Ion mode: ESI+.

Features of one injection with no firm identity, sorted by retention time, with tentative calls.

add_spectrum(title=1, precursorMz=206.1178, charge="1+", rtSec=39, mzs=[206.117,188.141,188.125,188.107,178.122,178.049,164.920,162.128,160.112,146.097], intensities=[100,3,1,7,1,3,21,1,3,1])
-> Small ions: 160.112 C11H14N+. No formula scored well. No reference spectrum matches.

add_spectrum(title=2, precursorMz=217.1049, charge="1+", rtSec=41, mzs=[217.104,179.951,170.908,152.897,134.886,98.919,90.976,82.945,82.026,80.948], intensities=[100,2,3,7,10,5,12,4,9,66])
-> Reads as inorganic or metal-containing ion.

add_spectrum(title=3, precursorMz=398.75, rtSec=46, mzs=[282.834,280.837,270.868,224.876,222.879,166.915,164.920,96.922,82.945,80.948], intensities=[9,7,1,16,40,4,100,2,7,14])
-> Reads as inorganic or metal-containing ion.

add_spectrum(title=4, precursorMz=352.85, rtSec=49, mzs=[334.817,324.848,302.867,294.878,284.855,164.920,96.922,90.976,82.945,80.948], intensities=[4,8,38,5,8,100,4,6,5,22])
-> Reads as inorganic or metal-containing ion.

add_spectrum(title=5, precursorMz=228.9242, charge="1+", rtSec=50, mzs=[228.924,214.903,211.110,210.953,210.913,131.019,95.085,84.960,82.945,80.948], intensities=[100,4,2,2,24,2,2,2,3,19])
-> Reads as inorganic or metal-containing ion.

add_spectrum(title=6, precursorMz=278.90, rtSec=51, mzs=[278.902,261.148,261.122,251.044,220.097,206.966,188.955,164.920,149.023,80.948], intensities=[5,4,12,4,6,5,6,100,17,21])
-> Reads as inorganic or metal-containing ion.

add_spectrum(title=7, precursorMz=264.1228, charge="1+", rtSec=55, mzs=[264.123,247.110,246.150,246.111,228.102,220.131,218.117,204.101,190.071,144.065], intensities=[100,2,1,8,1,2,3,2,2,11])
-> Small ions: 144.065 C6H10NO3+. No formula scored well. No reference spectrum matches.

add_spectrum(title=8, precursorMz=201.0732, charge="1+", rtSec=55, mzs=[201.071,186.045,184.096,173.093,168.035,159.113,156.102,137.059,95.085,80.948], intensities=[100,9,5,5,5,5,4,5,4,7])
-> No formula scored well. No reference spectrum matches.

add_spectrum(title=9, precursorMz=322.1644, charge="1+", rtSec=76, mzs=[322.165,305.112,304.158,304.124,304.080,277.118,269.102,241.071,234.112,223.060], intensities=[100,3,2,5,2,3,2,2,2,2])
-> No formula scored well. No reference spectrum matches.

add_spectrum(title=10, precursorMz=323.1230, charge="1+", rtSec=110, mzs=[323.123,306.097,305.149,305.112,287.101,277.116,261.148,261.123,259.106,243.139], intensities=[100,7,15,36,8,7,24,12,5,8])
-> No formula scored well. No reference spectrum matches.

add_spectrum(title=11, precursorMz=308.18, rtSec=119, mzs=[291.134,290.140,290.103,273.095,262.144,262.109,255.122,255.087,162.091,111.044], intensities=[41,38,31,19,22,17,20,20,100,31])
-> No formula scored well. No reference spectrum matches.

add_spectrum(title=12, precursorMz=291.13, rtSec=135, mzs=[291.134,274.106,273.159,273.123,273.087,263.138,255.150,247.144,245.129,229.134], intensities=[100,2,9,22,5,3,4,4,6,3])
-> No formula scored well. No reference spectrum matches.

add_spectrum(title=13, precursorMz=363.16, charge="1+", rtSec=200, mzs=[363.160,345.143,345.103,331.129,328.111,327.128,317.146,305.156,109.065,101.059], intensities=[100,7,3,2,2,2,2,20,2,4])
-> Small ions: 109.065 C7H9O+, 101.059 C5H9O2+. No formula scored well. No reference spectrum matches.

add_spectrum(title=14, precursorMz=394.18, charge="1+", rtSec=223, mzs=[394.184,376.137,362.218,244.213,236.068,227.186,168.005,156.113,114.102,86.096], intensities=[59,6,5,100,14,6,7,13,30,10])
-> Small ions: 156.113 C7H14N3O+, 114.102 C5H12N3+, 86.096 C5H12N+. No formula scored well. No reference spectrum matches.

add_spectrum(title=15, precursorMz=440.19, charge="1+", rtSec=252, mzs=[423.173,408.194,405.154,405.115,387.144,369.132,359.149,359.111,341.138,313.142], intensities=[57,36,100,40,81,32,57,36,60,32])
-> No formula scored well. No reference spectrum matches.

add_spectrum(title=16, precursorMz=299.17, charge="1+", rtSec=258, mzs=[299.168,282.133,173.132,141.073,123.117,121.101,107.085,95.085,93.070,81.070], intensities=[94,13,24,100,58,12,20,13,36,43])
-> Small ions: 95.085 C7H11+, 93.070 C7H9+, 81.070 C6H9+. No formula scored well. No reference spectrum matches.

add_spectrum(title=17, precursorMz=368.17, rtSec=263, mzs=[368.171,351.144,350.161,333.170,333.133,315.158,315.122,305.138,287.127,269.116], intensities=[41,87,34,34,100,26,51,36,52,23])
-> No formula scored well. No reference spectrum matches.

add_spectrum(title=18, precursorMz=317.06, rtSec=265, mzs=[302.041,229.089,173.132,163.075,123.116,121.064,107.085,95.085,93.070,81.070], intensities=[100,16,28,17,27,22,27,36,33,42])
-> Small ions: 121.064 C8H9O+, 107.085 C8H11+, 95.085 C7H11+, 93.070 C7H9+, 81.070 C6H9+. No formula scored well. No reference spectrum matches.

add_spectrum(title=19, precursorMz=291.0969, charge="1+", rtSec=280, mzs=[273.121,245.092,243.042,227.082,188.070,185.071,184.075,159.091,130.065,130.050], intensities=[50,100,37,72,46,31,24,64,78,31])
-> Small ions: 159.091 C10H11N2+, 130.065 C9H8N+, 130.050 C5H8NO3+. No formula scored well. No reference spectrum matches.

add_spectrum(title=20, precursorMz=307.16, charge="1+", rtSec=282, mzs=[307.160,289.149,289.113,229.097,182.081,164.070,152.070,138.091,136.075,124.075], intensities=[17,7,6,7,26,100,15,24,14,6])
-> Small ions: 138.091 C8H12NO+, 136.075 C8H10NO+, 124.075 C7H10NO+. No formula scored well. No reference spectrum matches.

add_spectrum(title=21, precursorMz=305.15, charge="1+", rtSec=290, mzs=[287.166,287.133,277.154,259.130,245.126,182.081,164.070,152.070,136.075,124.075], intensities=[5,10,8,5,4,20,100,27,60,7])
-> Small ions: 152.070 C8H10NO2+, 136.075 C8H10NO+, 124.075 C7H10NO+. No formula scored well. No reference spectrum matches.

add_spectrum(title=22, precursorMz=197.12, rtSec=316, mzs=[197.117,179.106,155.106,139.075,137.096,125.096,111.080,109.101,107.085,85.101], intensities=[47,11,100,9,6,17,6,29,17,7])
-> No formula scored well. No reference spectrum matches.

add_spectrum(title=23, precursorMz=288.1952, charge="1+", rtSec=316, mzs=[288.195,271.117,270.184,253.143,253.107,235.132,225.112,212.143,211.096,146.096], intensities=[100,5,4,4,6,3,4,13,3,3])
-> Small ions: 146.096 C10H12N+. No formula scored well. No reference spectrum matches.

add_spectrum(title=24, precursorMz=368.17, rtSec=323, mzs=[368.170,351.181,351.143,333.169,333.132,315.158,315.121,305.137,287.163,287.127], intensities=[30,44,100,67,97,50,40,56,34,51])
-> No formula scored well. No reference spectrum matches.

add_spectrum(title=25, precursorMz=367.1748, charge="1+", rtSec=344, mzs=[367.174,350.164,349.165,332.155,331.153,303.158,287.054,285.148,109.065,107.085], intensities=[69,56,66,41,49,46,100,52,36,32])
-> Small ions: 109.065 C7H9O+, 107.085 C8H11+. No formula scored well. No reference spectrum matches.

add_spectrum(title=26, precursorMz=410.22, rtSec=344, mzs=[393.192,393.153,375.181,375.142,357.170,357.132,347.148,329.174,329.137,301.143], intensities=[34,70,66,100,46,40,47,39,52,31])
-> No formula scored well. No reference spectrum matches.

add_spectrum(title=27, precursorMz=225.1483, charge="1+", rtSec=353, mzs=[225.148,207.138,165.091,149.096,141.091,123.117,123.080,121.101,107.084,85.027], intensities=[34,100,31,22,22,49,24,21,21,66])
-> Small ions: 149.096 C10H13O+, 141.091 C8H13O2+, 123.117 C9H15+, 123.080 C8H11O+. No formula scored well. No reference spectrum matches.

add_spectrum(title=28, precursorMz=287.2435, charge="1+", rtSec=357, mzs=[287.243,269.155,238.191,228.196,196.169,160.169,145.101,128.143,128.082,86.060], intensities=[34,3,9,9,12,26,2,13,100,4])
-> Small ions: 160.169 C9H22NO+, 128.143 C8H18N+, 128.082 C5H10N3O+. No formula scored well. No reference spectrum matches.

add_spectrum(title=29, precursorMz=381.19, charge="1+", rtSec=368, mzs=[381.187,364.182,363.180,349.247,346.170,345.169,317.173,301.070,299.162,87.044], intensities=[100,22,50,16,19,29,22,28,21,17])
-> Small ions: 87.044 C4H7O2+. No formula scored well. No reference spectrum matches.

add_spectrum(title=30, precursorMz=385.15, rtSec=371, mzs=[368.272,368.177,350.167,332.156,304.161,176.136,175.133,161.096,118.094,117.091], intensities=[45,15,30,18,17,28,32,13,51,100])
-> Small ions: 117.091 C6H13O2+. No formula scored well. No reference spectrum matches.

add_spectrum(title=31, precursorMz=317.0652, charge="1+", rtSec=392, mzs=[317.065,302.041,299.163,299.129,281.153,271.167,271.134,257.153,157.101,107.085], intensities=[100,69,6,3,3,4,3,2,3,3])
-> No formula scored well. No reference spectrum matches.

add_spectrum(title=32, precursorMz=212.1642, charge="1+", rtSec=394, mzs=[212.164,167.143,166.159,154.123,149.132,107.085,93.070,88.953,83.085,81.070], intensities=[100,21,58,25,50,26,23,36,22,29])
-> Small ions: 167.143 C11H19O+, 166.159 C11H20N+, 154.123 C9H16NO+, 149.132 C11H17+, 107.085 C8H11+, 93.070 C7H9+, 83.085 C6H11+, 81.070 C6H9+. No formula scored well. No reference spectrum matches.

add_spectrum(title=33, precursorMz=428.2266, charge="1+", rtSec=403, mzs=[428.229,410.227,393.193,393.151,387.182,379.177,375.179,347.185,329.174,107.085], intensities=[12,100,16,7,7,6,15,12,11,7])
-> Small ions: 107.085 C8H11+. No formula scored well. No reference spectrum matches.

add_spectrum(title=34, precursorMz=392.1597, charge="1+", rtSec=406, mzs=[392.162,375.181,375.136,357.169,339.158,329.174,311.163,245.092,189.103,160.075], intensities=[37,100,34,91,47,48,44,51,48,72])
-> No formula scored well. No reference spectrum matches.
